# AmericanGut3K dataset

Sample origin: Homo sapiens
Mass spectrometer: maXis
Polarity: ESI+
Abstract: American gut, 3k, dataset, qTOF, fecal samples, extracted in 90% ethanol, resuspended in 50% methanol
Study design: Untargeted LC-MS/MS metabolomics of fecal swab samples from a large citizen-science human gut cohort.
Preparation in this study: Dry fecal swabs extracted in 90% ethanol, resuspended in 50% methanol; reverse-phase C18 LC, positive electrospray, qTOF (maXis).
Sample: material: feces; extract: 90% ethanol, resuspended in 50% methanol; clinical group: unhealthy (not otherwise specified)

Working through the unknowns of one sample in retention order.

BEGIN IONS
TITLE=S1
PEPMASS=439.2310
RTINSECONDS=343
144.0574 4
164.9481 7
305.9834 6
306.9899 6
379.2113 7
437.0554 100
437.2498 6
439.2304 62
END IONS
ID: Tentative composition C21H36NaO8+. This scan alone may not settle the call. Some main peaks are unassigned, so the spectrum may be mixed.

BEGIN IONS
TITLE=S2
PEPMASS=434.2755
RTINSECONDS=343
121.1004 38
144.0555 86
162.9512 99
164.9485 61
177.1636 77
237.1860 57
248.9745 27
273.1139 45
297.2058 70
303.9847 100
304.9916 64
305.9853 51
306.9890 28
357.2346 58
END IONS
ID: The ion is C21H40NO8+. This scan alone may not settle the call. Some main peaks are unassigned, so the spectrum may be mixed.

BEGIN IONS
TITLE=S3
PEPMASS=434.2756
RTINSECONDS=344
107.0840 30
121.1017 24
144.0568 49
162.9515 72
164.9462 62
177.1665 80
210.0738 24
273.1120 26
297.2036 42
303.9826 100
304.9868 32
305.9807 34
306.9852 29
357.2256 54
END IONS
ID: The ion is C21H40NO8+. This scan alone may not settle the call. Some main peaks are unassigned, so the spectrum may be mixed.
